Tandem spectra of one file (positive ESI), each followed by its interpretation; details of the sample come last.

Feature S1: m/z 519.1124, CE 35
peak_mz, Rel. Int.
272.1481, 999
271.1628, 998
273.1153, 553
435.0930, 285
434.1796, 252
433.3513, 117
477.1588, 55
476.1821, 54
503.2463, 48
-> Tentative composition C24H23O13+. This scan alone may not settle the call. Much of the strong signal is not assigned to this ion. Elutes at 2987 s.

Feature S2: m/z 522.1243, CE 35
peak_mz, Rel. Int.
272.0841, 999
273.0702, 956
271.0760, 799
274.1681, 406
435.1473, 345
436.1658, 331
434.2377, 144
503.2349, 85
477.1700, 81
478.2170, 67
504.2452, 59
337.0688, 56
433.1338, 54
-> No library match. Formula: undetermined. Elutes at 2998 s.

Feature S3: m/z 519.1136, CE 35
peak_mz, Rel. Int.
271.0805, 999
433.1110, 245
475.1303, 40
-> Tentative composition C24H23O13+. This scan alone may not settle the call. Elutes at 3006 s.
Peaks:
- 271.0805 C12H15O7+
- 433.1110 C21H21O10+
Possible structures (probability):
- Pelargonidin 3-O-(6-O-malonyl-glucoside), O=C(O)CC(=O)OCC1OC(Oc2cc3c(O)cc(O)cc3[o+]c2-c2ccc(O)cc2)C(O)C(O)C1O as [M]+ 0.07
- Malonylgenistin, O=C(O)CC(=O)OCC1OC(Oc2cc(O)c3c(=O)c(-c4ccc(O)cc4)coc3c2)C(O)C(O)C1O as [M+H]+ 0.03
- other 0.90

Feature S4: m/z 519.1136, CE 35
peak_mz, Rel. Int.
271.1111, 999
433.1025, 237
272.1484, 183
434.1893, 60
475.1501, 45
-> Tentative composition C24H23O13+. This scan alone may not settle the call. Elutes at 3006 s.
Peaks:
- 271.1111 C20H15O+
Possible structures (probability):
- Pelargonidin 3-O-(6-O-malonyl-glucoside), O=C(O)CC(=O)OCC1OC(Oc2cc3c(O)cc(O)cc3[o+]c2-c2ccc(O)cc2)C(O)C(O)C1O as [M]+ 0.07
- Malonylgenistin, O=C(O)CC(=O)OCC1OC(Oc2cc(O)c3c(=O)c(-c4ccc(O)cc4)coc3c2)C(O)C(O)C1O as [M+H]+ 0.03
- other 0.90

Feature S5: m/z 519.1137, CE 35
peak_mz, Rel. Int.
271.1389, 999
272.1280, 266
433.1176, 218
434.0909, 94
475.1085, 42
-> Tentative composition C24H23O13+. This scan alone may not settle the call. Elutes at 3008 s.

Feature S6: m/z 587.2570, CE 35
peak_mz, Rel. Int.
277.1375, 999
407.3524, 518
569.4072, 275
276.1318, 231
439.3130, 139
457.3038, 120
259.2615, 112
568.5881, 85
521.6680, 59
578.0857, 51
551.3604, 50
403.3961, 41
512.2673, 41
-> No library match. Ranked ion formulas (unconfirmed): C26H45N4O5P2S+ (score 0.31, explains 57%). Elutes at 3009 s.

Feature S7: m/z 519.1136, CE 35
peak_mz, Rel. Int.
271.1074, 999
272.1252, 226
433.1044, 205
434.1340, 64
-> Tentative composition C24H23O13+. This scan alone may not settle the call. Much of the strong signal is not assigned to this ion. Elutes at 3010 s.

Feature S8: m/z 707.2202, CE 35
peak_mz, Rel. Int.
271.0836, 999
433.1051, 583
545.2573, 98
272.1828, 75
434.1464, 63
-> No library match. Ranked ion formulas (unconfirmed): C37H36N2NaO11+ (score 0.39, explains 96%). Elutes at 3014 s.

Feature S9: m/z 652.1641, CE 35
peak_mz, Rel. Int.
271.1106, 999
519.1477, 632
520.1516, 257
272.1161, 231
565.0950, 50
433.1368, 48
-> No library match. Ranked ion formulas (unconfirmed): C25H35NO17P+ (score 0.20, explains 94%). Elutes at 3065 s.

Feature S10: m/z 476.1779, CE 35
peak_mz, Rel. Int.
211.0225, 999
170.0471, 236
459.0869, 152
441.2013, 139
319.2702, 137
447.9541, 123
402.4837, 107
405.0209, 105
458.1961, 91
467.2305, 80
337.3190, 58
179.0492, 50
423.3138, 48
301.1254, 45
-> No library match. Ranked ion formulas (unconfirmed): C19H31N3O9P+ (score 0.25, explains 37%). Elutes at 3066 s.

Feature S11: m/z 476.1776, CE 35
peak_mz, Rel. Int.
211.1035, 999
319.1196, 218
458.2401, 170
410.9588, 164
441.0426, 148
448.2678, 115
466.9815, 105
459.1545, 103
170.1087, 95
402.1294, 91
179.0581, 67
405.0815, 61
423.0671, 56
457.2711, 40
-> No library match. Formula: undetermined. Elutes at 3069 s.

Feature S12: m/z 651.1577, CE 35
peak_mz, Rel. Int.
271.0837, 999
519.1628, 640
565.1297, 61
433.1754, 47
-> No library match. Ranked ion formulas (unconfirmed): C28H32N2O14P+ (score 0.09, explains 87%). Elutes at 3074 s.

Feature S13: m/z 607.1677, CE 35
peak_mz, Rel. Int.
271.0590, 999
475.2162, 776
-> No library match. Ranked ion formulas (unconfirmed): C25H37O13P2+ (score 0.14, explains 88%). Elutes at 3084 s.

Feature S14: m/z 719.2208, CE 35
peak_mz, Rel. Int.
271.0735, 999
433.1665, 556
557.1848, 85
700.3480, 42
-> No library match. Ranked ion formulas (unconfirmed): C25H44NaO22+ (score 0.33, explains 86%). Elutes at 3090 s.

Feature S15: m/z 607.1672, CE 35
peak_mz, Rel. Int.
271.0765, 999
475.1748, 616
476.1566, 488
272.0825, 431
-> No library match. Ranked ion formulas (unconfirmed): C29H27N4O11+ (score 0.12, explains 89%). Elutes at 3097 s.

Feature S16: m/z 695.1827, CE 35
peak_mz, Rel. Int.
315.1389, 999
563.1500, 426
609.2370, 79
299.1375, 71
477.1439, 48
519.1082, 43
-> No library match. Ranked ion formulas (unconfirmed): C23H41N2O18P2+ (score 0.27, explains 86%). Elutes at 3104 s.

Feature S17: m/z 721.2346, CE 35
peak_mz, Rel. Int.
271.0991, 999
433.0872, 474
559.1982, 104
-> Tentative composition C34H41O17+. This scan alone may not settle the call. Elutes at 3104 s.

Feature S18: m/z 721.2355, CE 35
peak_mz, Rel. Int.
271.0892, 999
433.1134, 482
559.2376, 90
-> Tentative composition C34H41O17+. This scan alone may not settle the call. Much of the strong signal is not assigned to this ion. Elutes at 3106 s.

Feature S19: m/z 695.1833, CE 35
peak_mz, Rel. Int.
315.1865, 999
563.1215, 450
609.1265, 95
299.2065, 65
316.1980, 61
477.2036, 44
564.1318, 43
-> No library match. Ranked ion formulas (unconfirmed): C32H31N4O14+ (score 0.11, explains 94%). Elutes at 3107 s.

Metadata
Listed for the study as a whole: Petroselinum crispum, blank sample
Acquired on: LTQ-FT (Thermo Fisher Scientific)
Sample metadata: tissue: root; cultivar: Paramount; organism: Petroselinum crispum
Title: LC-MS analysis of parsley
